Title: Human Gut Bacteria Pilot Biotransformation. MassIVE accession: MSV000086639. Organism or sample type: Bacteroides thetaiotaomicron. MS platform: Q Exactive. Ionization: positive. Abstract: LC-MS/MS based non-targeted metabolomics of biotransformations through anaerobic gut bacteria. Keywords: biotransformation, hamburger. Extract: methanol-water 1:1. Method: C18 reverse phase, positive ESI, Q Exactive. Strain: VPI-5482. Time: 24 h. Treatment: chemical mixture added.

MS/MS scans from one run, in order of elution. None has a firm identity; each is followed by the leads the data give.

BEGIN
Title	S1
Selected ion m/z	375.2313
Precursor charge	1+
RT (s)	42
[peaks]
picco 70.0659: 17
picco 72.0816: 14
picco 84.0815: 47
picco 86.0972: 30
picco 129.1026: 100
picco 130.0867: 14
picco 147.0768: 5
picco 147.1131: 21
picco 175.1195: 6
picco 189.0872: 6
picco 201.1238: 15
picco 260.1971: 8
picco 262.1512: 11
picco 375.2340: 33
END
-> Formula candidates: C18H35N2O4S+ (92% of fragment height). If right, neutral C18H34N2O4S, [M+H]+. Assuming C18H35N2O4S+: fragments: 201.1238 C9H17N2O3+, 189.0872 C7H13N2O4+, 147.1131 C6H15N2O2+, 147.0768 C5H11N2O3+, 130.0867 C6H12NO2+, 129.1026 C6H13N2O+, 86.0972 C5H12N+, 84.0815 C5H10N+, 72.0816 C4H10N+, 70.0659 C4H8N+. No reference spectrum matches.

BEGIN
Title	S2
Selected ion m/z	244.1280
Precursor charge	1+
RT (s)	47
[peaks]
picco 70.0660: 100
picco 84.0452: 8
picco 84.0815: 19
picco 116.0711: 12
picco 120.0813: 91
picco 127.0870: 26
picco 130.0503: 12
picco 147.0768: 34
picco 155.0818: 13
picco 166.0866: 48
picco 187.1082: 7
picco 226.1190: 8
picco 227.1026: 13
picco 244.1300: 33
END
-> Mass differences fit NH3 to 227.1026. By mass alone: 155.0818 C7H11N2O2+, 147.0768 C5H11N2O3+, 130.0503 C5H8NO3+, 127.0870 C6H11N2O+, 116.0711 C5H10NO2+, 84.0815 C5H10N+, 84.0452 C4H6NO+, 70.0660 C4H8N+. Often a marker: 84.0815 (lysine or pipecolate immonium), 70.0660 (proline immonium); isomers are possible. No confident formula. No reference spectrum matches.

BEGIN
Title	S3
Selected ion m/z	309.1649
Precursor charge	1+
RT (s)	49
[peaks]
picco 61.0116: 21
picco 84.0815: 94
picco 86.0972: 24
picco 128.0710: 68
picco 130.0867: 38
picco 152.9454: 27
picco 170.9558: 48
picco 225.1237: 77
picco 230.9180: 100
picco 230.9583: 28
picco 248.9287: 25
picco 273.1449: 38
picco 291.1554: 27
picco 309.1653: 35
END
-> Tentative composition C12H25N2O7+.
Fragment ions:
- 309.1653 precursor
- 291.1554 C12H23N2O6+ loss of H2O
- 273.1449 C12H21N2O5+ loss of 2 H2O
- 225.1237 C11H17N2O3+ loss of CH8O4
- 130.0867 C6H12NO2+
- 128.0710 C6H10NO2+
- 86.0972 C5H12N+
- 84.0815 C5H10N+

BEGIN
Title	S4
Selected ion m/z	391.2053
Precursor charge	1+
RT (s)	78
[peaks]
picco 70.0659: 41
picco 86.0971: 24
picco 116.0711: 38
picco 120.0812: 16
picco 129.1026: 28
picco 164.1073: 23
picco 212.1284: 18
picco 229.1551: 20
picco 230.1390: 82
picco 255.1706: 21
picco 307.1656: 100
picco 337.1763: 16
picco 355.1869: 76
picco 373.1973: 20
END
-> By mass alone: 164.1073 C10H14NO+, 129.1026 C6H13N2O+, 120.0812 C8H10N+, 116.0711 C5H10NO2+, 86.0971 C5H12N+, 70.0659 C4H8N+. Often a marker: 120.0812 (phenylalanine immonium), 86.0971 (leucine or isoleucine immonium), 70.0659 (proline immonium); isomers are possible. No confident formula. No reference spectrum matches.

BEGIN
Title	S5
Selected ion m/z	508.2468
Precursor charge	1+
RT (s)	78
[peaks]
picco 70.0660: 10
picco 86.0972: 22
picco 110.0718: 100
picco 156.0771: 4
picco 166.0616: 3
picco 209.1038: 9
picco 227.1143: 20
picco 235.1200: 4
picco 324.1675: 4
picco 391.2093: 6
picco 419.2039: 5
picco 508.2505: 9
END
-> By mass alone: 110.0718 C5H8N3+, 86.0972 C5H12N+, 70.0660 C4H8N+. Often a marker: 110.0718 (histidine immonium), 86.0972 (leucine or isoleucine immonium); isomers are possible. No confident formula. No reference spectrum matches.

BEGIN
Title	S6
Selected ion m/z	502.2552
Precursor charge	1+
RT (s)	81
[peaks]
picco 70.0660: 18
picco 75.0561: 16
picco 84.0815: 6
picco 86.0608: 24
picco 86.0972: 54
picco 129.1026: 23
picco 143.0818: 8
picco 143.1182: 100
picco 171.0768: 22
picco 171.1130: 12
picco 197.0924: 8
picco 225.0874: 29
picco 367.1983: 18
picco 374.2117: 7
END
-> By mass alone: 171.0768 C7H11N2O3+, 143.1182 C7H15N2O+, 143.0818 C6H11N2O2+, 129.1026 C6H13N2O+, 86.0972 C5H12N+, 86.0608 C4H8NO+, 84.0815 C5H10N+, 75.0561 C2H7N2O+, 70.0660 C4H8N+. Often a marker: 86.0972 (leucine or isoleucine immonium), 70.0660 (proline immonium); isomers are possible. No confident formula. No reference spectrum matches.

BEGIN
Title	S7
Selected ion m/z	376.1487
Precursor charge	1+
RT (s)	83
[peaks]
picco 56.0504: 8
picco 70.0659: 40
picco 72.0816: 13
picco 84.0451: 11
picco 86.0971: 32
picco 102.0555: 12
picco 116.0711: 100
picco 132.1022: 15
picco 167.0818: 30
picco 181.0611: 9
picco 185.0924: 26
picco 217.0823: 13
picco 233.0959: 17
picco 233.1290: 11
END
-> By mass alone: 167.0818 C8H11N2O2+, 132.1022 C6H14NO2+, 116.0711 C5H10NO2+, 102.0555 C4H8NO2+, 86.0971 C5H12N+, 84.0451 C4H6NO+, 72.0816 C4H10N+, 70.0659 C4H8N+. Often a marker: 86.0971 (leucine or isoleucine immonium), 70.0659 (proline immonium); isomers are possible. No confident formula. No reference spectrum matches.

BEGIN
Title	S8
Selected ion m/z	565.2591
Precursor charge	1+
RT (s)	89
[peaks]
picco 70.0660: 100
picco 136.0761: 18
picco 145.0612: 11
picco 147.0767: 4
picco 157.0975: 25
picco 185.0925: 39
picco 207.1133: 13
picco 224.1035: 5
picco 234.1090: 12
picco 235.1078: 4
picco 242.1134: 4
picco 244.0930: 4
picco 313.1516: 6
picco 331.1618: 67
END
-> By mass alone: 157.0975 C7H13N2O2+, 145.0612 C5H9N2O3+, 136.0761 C8H10NO+, 70.0660 C4H8N+. Often a marker: 136.0761 (tyrosine immonium), 70.0660 (proline immonium); isomers are possible. No confident formula. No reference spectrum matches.

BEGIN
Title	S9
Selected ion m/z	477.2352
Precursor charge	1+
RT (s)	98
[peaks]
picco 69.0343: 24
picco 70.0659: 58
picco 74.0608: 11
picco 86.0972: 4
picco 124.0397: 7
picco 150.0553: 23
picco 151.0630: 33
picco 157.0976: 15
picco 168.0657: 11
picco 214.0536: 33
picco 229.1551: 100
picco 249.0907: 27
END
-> By mass alone: 157.0976 C7H13N2O2+, 124.0397 C6H6NO2+, 74.0608 C3H8NO+, 70.0659 C4H8N+, 69.0343 C4H5O+. Often a marker: 70.0659 (proline immonium); isomers are possible. Formula candidates: C23H33N4O7+ (98% of fragment height). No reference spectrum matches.

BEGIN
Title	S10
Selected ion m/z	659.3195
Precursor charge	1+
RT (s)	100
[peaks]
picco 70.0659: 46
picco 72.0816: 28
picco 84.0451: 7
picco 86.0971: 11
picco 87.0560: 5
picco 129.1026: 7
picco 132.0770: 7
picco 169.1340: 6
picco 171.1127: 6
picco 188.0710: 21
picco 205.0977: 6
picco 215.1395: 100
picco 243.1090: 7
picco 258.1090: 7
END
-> By mass alone: 169.1340 C9H17N2O+, 129.1026 C6H13N2O+, 87.0560 C3H7N2O+, 86.0971 C5H12N+, 84.0451 C4H6NO+, 72.0816 C4H10N+, 70.0659 C4H8N+. Often a marker: 70.0659 (proline immonium); isomers are possible. No confident formula. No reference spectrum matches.

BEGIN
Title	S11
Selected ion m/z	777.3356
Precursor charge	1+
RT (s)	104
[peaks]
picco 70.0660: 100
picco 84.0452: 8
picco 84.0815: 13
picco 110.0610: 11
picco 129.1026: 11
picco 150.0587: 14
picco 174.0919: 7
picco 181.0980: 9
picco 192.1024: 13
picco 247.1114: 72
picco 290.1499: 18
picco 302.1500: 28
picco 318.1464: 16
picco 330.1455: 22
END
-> By mass alone: 129.1026 C6H13N2O+, 110.0610 C6H8NO+, 84.0815 C5H10N+, 84.0452 C4H6NO+, 70.0660 C4H8N+. Often a marker: 70.0660 (proline immonium); isomers are possible. No confident formula. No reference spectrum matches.

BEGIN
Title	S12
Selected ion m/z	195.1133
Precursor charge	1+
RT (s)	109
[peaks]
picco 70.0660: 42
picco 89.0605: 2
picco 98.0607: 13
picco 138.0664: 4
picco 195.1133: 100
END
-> Tentatively O=C1C2CCCN2C(=O)C2CCCN12 or a related isomer (C10H14N2O2, [M+H]+). Class: Carboxylic acids and derivatives.
Chance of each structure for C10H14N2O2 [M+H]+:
- O=C1C2CCCN2C(=O)C2CCCN12 0.60
- C=CCC1NC(=O)C2CCCN2C1=O 0.04
- something else 0.36
Fragment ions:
- 195.1133 precursor
- 98.0607 C5H8NO+ loss of C5H7NO
- 70.0660 C4H8N+

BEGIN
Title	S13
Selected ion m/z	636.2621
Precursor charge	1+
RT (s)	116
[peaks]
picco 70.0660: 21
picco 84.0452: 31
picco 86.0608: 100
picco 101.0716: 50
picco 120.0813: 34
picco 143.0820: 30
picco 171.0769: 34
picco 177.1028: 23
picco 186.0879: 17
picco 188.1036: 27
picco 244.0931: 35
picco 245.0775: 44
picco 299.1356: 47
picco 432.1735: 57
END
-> Likely formula C27H37N7O11 ([M+H]+, ion C27H38N7O11+).
Chance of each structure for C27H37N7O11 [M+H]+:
- NCC(=O)NC(Cc1ccccc1)C(=O)N1CC(O)CC1C(=O)NCC(=O)NC(CCC(N)=O)C(=O)NC(CC(=O)O)C(=O)O (in silico) 0.15
- something else 0.85
Fragment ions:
- 432.1735 C16H26N5O9+
- 245.0775 C9H13N2O6+
- 244.0931 C9H14N3O5+
- 188.1036 C7H14N3O3+
- 186.0879 C7H12N3O3+
- 177.1028 C10H13N2O+
- 171.0769 C7H11N2O3+
- 143.0820 C6H11N2O2+
- 120.0813 C8H10N+
- 101.0716 C4H9N2O+
- 86.0608 C4H8NO+
- 84.0452 C4H6NO+
- 70.0660 C4H8N+

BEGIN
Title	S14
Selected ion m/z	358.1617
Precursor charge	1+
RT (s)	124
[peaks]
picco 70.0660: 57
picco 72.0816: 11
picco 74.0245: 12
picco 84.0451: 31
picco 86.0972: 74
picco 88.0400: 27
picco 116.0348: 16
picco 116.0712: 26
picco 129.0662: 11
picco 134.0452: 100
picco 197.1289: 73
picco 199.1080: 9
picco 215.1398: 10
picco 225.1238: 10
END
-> Likely formula C15H23N3O7 ([M+H]+, ion C15H24N3O7+).
Fragment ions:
- 225.1238 C11H17N2O3+
- 215.1398 C10H19N2O3+
- 199.1080 C9H15N2O3+
- 197.1289 C10H17N2O2+
- 134.0452 C4H8NO4+
- 129.0662 C5H9N2O2+
- 116.0712 C5H10NO2+
- 116.0348 C4H6NO3+
- 88.0400 C3H6NO2+
- 86.0972 C5H12N+
- 84.0451 C4H6NO+
- 74.0245 C2H4NO2+
- 72.0816 C4H10N+
- 70.0660 C4H8N+

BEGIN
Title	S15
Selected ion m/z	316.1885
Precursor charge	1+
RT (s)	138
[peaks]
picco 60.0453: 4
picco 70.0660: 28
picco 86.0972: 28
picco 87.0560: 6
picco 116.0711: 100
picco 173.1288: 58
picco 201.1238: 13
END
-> Likely formula C14H25N3O5 ([M+H]+, ion C14H26N3O5+). Class: Carboxylic acids and derivatives.
Chance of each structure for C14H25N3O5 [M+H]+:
- Ser-Ile-Pro, CCC(C)C(NC(=O)C(N)CO)C(=O)N1CCCC1C(=O)O 0.22
- Ser-Leu-Pro, CC(C)CC(NC(=O)C(N)CO)C(=O)N1CCCC1C(=O)O 0.17
- something else 0.61
Fragment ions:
- 201.1238 C9H17N2O3+
- 173.1288 C8H17N2O2+
- 116.0711 C5H10NO2+
- 87.0560 C3H7N2O+
- 86.0972 C5H12N+
- 70.0660 C4H8N+

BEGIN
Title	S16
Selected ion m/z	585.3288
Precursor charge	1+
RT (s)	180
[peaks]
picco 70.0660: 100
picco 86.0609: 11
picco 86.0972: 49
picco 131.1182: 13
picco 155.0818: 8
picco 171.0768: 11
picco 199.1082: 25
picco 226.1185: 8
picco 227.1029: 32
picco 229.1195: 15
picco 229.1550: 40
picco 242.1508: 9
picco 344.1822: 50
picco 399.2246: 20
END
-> Tentative composition C26H45N6O9+.
Fragment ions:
- 399.2246 C18H31N4O6+
- 344.1822 C15H26N3O6+
- 242.1508 C11H20N3O3+
- 229.1550 C11H21N2O3+
- 227.1029 C10H15N2O4+
- 226.1185 C10H16N3O3+
- 199.1082 C9H15N2O3+
- 171.0768 C7H11N2O3+
- 155.0818 C7H11N2O2+
- 131.1182 C6H15N2O+
- 86.0972 C5H12N+
- 86.0609 C4H8NO+
- 70.0660 C4H8N+

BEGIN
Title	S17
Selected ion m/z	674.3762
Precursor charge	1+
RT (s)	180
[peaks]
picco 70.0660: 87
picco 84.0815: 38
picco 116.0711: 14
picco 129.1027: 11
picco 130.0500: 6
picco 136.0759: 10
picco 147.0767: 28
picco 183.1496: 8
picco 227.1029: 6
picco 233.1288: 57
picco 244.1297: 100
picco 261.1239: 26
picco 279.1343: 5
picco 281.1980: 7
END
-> By mass alone: 147.0767 C5H11N2O3+, 136.0759 C8H10NO+, 130.0500 C5H8NO3+, 129.1027 C6H13N2O+, 116.0711 C5H10NO2+, 84.0815 C5H10N+, 70.0660 C4H8N+. Often a marker: 84.0815 (lysine or pipecolate immonium), 70.0660 (proline immonium); isomers are possible. No confident formula. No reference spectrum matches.

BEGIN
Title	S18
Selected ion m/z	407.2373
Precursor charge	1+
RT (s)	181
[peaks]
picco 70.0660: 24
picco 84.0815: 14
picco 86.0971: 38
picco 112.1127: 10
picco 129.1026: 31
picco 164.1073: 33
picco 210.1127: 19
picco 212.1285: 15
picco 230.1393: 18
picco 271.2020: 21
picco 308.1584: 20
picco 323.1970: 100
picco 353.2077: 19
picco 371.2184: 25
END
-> By mass alone: 164.1073 C10H14NO+, 129.1026 C6H13N2O+, 112.1127 C7H14N+, 86.0971 C5H12N+, 84.0815 C5H10N+, 70.0660 C4H8N+. Often a marker: 86.0971 (leucine or isoleucine immonium), 70.0660 (proline immonium); isomers are possible. No confident formula. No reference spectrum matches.

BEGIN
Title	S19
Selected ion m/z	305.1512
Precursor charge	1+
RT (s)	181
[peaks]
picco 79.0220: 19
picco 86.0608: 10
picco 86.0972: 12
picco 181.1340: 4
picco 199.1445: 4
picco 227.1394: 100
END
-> By mass alone: 86.0972 C5H12N+, 86.0608 C4H8NO+. Formula candidates: C16H21N2O4+ (71% of fragment height). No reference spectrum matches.

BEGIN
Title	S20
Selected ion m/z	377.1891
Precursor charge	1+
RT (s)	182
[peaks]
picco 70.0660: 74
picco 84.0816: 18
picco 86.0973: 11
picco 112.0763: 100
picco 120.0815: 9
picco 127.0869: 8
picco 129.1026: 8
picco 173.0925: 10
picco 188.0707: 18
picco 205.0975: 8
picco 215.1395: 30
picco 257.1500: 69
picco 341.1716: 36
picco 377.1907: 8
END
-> By mass alone: 173.0925 C7H13N2O3+, 129.1026 C6H13N2O+, 127.0869 C6H11N2O+, 120.0815 C8H10N+, 112.0763 C6H10NO+, 86.0973 C5H12N+, 84.0816 C5H10N+, 70.0660 C4H8N+. Often a marker: 84.0816 (lysine or pipecolate immonium), 70.0660 (proline immonium); isomers are possible. Formula candidates: C20H26FN2O4+ (87% of fragment height). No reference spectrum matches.

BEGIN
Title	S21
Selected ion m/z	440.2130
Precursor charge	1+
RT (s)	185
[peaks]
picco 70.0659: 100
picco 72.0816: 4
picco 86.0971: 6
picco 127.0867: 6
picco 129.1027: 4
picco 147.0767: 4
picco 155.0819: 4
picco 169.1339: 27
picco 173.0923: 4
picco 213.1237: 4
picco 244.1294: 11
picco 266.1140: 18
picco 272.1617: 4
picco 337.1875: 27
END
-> By mass alone: 169.1339 C9H17N2O+, 127.0867 C6H11N2O+, 86.0971 C5H12N+, 70.0659 C4H8N+. Often a marker: 70.0659 (proline immonium); isomers are possible. No confident formula. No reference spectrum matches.

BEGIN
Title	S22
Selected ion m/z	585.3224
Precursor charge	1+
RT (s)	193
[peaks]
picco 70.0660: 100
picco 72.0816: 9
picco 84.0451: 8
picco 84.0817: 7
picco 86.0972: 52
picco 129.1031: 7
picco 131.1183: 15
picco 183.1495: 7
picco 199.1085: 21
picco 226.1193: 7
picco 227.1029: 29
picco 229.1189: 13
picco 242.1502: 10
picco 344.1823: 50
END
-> Tentative composition C26H45N6O9+. A better scan would help confirm this.
Fragment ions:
- 344.1823 C15H26N3O6+
- 242.1502 C11H20N3O3+
- 229.1189 C10H17N2O4+
- 227.1029 C10H15N2O4+
- 226.1193 C10H16N3O3+
- 199.1085 C9H15N2O3+
- 183.1495 C10H19N2O+
- 131.1183 C6H15N2O+
- 129.1031 C6H13N2O+
- 86.0972 C5H12N+
- 84.0817 C5H10N+
- 84.0451 C4H6NO+
- 72.0816 C4H10N+
- 70.0660 C4H8N+

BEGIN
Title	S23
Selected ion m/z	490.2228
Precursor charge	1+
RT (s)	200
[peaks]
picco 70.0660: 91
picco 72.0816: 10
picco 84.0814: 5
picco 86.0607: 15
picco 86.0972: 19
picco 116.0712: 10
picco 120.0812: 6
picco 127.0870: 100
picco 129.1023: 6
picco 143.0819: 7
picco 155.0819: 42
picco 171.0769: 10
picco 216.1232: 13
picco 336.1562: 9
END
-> By mass alone: 171.0769 C7H11N2O3+, 155.0819 C7H11N2O2+, 143.0819 C6H11N2O2+, 127.0870 C6H11N2O+, 120.0812 C8H10N+, 116.0712 C5H10NO2+, 86.0972 C5H12N+, 86.0607 C4H8NO+, 84.0814 C5H10N+, 72.0816 C4H10N+, 70.0660 C4H8N+. Often a marker: 86.0972 (leucine or isoleucine immonium), 70.0660 (proline immonium); isomers are possible. Formula candidates: C21H36N3O8S+ (97% of fragment height). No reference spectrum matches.

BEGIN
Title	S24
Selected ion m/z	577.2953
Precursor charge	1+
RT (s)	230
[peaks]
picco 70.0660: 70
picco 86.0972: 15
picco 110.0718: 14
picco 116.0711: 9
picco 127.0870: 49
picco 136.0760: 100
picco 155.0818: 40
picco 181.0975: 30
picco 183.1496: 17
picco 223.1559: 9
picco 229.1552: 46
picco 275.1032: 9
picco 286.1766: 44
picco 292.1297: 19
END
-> By mass alone: 155.0818 C7H11N2O2+, 136.0760 C8H10NO+, 127.0870 C6H11N2O+, 116.0711 C5H10NO2+, 110.0718 C5H8N3+, 86.0972 C5H12N+, 70.0660 C4H8N+. Often a marker: 136.0760 (tyrosine immonium), 70.0660 (proline immonium); isomers are possible. No confident formula. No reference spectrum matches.

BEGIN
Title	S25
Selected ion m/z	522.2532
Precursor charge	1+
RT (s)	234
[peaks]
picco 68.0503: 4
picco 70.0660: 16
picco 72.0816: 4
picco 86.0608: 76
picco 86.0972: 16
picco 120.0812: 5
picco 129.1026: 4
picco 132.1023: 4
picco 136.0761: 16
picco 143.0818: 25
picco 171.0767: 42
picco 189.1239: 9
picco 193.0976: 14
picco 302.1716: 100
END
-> By mass alone: 171.0767 C7H11N2O3+, 143.0818 C6H11N2O2+, 136.0761 C8H10NO+, 120.0812 C8H10N+, 86.0972 C5H12N+, 86.0608 C4H8NO+, 70.0660 C4H8N+. Often a marker: 136.0761 (tyrosine immonium), 86.0972 (leucine or isoleucine immonium), 70.0660 (proline immonium); isomers are possible. No confident formula. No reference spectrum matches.

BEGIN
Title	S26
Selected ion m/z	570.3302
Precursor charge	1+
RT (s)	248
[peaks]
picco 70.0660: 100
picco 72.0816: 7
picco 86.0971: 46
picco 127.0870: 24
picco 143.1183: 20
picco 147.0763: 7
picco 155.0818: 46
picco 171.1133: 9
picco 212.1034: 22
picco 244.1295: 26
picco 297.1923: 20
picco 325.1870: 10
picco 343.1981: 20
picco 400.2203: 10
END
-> By mass alone: 171.1133 C8H15N2O2+, 155.0818 C7H11N2O2+, 147.0763 C5H11N2O3+, 143.1183 C7H15N2O+, 127.0870 C6H11N2O+, 86.0971 C5H12N+, 72.0816 C4H10N+, 70.0660 C4H8N+. Often a marker: 86.0971 (leucine or isoleucine immonium), 70.0660 (proline immonium); isomers are possible. Formula candidates: C30H44N5O6+ (100% of fragment height). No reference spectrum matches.

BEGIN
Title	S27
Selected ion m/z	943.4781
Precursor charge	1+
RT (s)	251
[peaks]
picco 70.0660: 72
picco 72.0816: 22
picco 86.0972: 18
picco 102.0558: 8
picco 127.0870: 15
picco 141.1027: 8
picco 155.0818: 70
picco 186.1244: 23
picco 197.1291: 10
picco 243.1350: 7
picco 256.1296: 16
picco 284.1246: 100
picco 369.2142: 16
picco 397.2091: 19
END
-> Tentative composition C40H67N10O16+.
Fragment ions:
- 284.1246 C12H18N3O5+
- 256.1296 C11H18N3O4+
- 197.1291 C10H17N2O2+
- 186.1244 C8H16N3O2+
- 155.0818 C7H11N2O2+
- 141.1027 C7H13N2O+
- 127.0870 C6H11N2O+
- 102.0558 C4H8NO2+
- 86.0972 C5H12N+
- 72.0816 C4H10N+
- 70.0660 C4H8N+

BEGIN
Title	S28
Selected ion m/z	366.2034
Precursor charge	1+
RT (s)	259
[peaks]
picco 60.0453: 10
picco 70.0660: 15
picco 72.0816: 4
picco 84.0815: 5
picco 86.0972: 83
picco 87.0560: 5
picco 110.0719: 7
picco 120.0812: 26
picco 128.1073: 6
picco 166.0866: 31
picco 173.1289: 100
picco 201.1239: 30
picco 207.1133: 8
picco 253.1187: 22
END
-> Tentatively Ser-Leu-Phe, CC(C)CC(NC(=O)C(N)CO)C(=O)NC(Cc1ccccc1)C(=O)O or a related isomer (C18H27N3O5, [M+H]+). Class: Polypeptides.
Chance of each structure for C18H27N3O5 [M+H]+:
- Ser-Leu-Phe, CC(C)CC(NC(=O)C(N)CO)C(=O)NC(Cc1ccccc1)C(=O)O 0.20
- Ser-Ile-Phe, CCC(C)C(NC(=O)C(N)CO)C(=O)NC(Cc1ccccc1)C(=O)O 0.07
- something else 0.73
Fragment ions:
- 253.1187 C12H17N2O4+
- 207.1133 C11H15N2O2+
- 201.1239 C9H17N2O3+
- 173.1289 C8H17N2O2+
- 166.0866 C9H12NO2+
- 128.1073 C7H14NO+
- 120.0812 C8H10N+
- 110.0719 C5H8N3+
- 87.0560 C3H7N2O+
- 86.0972 C5H12N+
- 84.0815 C5H10N+
- 70.0660 C4H8N+
- 60.0453 C2H6NO+

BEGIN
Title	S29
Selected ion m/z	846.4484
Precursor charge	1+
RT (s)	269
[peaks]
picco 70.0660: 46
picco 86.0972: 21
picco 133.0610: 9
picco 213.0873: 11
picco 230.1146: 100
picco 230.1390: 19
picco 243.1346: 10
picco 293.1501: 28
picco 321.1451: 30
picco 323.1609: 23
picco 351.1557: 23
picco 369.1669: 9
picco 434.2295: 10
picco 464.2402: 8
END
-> By mass alone: 86.0972 C5H12N+, 70.0660 C4H8N+. Often a marker: 86.0972 (leucine or isoleucine immonium), 70.0660 (proline immonium); isomers are possible. No confident formula. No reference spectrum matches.
